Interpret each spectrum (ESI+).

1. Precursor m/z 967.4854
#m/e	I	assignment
70.065	31.2	C4H8N+
86.060	35.4	C4H8NO+
143.082	13.6	C6H11N2O2+
155.081	13.3	C7H11N2O2+
171.077	55.5	C7H11N2O3+
187.108	100.0	C8H15N2O3+
188.103	16.5	C7H14N3O3+
242.114	53.0	C10H16N3O4+
327.203	14.7	C15H27N4O4+
357.178	34.5
Likely formula C41H66N12O15 ([M+H]+, ion C41H67N12O15+). Retention time: 3.2 min.

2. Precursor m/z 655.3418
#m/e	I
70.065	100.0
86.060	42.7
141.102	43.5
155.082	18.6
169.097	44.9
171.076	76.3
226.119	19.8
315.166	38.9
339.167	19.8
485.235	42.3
Low-mass fragments fit 171.076 C7H11N2O3+, 169.097 C8H13N2O2+, 155.082 C7H11N2O2+, 141.102 C7H13N2O+, 86.060 C4H8NO+, 70.065 C4H8N+. Commonly read as 70.065 (proline immonium), though other structures fit. No confident formula. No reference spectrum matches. Retention time: 3.1 min.

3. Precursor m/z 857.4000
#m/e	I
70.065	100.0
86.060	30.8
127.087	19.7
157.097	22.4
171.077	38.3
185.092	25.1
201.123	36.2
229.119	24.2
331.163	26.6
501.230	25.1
Low-mass fragments fit 171.077 C7H11N2O3+, 157.097 C7H13N2O2+, 127.087 C6H11N2O+, 86.060 C4H8NO+, 70.065 C4H8N+. Commonly read as 70.065 (proline immonium), though other structures fit. No confident formula. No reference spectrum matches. Retention time: 3.1 min.

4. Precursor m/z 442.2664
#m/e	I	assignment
70.065	100.0	C4H8N+
86.097	13.6	C5H12N+
127.087	20.8	C6H11N2O+
155.081	32.9	C7H11N2O2+
169.134	71.5	C9H17N2O+
197.128	27.6	C10H17N2O2+
254.150	10.6	C12H20N3O3+
272.160	53.1	C12H22N3O4+
329.182	12.9	C14H25N4O5+
339.239	15.5	C17H31N4O3+
Tentatively CCC(C)C(N)C(=O)N1CCCC1C(=O)NCC(=O)NC(C(=O)NCC(=O)O)C(C)C or a related isomer (C20H35N5O6, [M+H]+). Class: Polypeptides. Retention time: 2.8 min.

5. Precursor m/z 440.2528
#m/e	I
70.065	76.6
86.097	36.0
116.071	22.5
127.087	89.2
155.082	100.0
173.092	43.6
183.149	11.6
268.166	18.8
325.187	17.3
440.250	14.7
Low-mass fragments fit 173.092 C7H13N2O3+, 155.082 C7H11N2O2+, 127.087 C6H11N2O+, 116.071 C5H10NO2+, 86.097 C5H12N+, 70.065 C4H8N+. Commonly read as 86.097 (leucine or isoleucine immonium), 70.065 (proline immonium), though other structures fit. No confident formula. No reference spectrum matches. Retention time: 2.7 min.

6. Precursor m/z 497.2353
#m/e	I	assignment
70.065	91.0	C4H8N+
91.887	4.7
127.087	26.7	C6H11N2O+
155.082	18.3	C7H11N2O2+
169.134	13.2	C9H17N2O+
215.139	100.0	C10H19N2O3+
226.082	15.8	C9H12N3O4+
226.155	5.4	C11H20N3O2+
272.160	21.8	C12H22N3O4+
283.105	9.7
Likely formula C21H32N6O8 ([M+H]+, ion C21H33N6O8+). Class: Polypeptides. Retention time: 3.0 min.

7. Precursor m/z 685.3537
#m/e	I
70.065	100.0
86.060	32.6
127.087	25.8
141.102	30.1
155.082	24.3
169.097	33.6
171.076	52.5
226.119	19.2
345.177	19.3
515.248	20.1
Low-mass fragments fit 171.076 C7H11N2O3+, 169.097 C8H13N2O2+, 155.082 C7H11N2O2+, 141.102 C7H13N2O+, 127.087 C6H11N2O+, 86.060 C4H8NO+, 70.065 C4H8N+. Commonly read as 70.065 (proline immonium), though other structures fit. No confident formula. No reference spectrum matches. Retention time: 3.1 min.

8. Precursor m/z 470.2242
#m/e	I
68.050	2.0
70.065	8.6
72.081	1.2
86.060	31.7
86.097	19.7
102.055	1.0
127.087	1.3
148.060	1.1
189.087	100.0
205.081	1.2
Low-mass fragments fit 86.097 C5H12N+, 86.060 C4H8NO+, 70.065 C4H8N+. Commonly read as 86.097 (leucine or isoleucine immonium), though other structures fit. No confident formula. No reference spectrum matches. Retention time: 3.3 min.

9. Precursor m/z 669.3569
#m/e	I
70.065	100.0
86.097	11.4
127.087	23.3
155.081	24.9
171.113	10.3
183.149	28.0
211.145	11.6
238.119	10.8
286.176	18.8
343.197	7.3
Low-mass fragments fit 171.113 C8H15N2O2+, 155.081 C7H11N2O2+, 127.087 C6H11N2O+, 86.097 C5H12N+, 70.065 C4H8N+. Commonly read as 70.065 (proline immonium), though other structures fit. No confident formula. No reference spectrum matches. Retention time: 3.4 min.

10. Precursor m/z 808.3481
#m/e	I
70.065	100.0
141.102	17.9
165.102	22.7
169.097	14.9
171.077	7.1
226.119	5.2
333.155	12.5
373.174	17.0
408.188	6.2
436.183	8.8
Low-mass fragments fit 171.077 C7H11N2O3+, 169.097 C8H13N2O2+, 165.102 C9H13N2O+, 141.102 C7H13N2O+, 70.065 C4H8N+. Commonly read as 70.065 (proline immonium), though other structures fit. No confident formula. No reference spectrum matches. Retention time: 3.3 min.

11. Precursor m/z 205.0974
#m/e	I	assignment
91.054	4.6	C7H7+
120.081	100.0	C8H10N+ (C3H3NO2 lost)
128.951	7.2
131.049	10.2	C9H7O+ (C2H6N2O lost)
132.081	19.5	C9H10N+ (C2H3NO2 lost)
148.076	4.7	C9H10NO+ (C2H3NO lost)
160.076	4.6	C10H10NO+ (CH3NO lost)
163.940	16.6
177.102	19.2	C10H13N2O+ (CO lost)
205.097	25.1	C11H13N2O2+ (precursor)
Tentatively O=C1CNC(=O)C(Cc2ccccc2)N1 or a related isomer (C11H12N2O2, [M+H]+). Class: Carboxylic acids and derivatives. Retention time: 2.7 min.
Possible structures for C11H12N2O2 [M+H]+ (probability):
- 55% O=C1CNC(=O)C(Cc2ccccc2)N1
- 3% 5-benzyl-1,3-diazinane-4,6-dione, O=C1NCNC(=O)C1Cc1ccccc1
- 42% something else

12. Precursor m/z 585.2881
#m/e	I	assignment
70.065	54.3	C4H8N+
86.060	17.1	C4H8NO+
127.087	9.7	C6H11N2O+
143.081	8.6	C6H11N2O2+
155.082	11.3	C7H11N2O2+
159.077	5.2	C6H11N2O3+
171.076	20.7	C7H11N2O3+
229.155	100.0	C11H21N2O3+
286.176	11.1	C13H24N3O4+
399.224	55.5	C18H31N4O6+
Likely formula C25H40N6O10 ([M+H]+, ion C25H41N6O10+). Retention time: 2.8 min.

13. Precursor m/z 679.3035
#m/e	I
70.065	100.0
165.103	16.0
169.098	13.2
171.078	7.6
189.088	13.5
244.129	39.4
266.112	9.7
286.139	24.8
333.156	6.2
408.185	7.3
Low-mass fragments fit 70.065 C4H8N+. Commonly read as 70.065 (proline immonium), though other structures fit. No confident formula. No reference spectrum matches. Retention time: 2.5 min.

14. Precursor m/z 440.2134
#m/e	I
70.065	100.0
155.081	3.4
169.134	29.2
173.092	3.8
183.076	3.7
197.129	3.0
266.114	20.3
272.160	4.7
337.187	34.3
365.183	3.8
Low-mass fragments fit 169.134 C9H17N2O+, 70.065 C4H8N+. Commonly read as 70.065 (proline immonium), though other structures fit. No confident formula. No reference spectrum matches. Retention time: 2.9 min.

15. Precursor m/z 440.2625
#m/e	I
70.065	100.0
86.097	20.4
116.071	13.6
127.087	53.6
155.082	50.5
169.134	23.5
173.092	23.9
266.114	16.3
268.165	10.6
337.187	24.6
Low-mass fragments fit 173.092 C7H13N2O3+, 169.134 C9H17N2O+, 155.082 C7H11N2O2+, 127.087 C6H11N2O+, 116.071 C5H10NO2+, 86.097 C5H12N+, 70.065 C4H8N+. Commonly read as 86.097 (leucine or isoleucine immonium), 70.065 (proline immonium), though other structures fit. No confident formula. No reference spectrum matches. Retention time: 2.7 min.

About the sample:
MS platform: Q Exactive
Preparation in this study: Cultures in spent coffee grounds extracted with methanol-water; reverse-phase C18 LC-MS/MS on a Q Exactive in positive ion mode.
Method: C18 positive mode Q Exactive
Material: spent coffee grounds
Run type: medium control
Extract: methanol-water 4:1
Time: 8 days
Project: Paenibacillus in spent coffee grounds
Keywords: Paenibacillus, Coffee, Food
MassIVE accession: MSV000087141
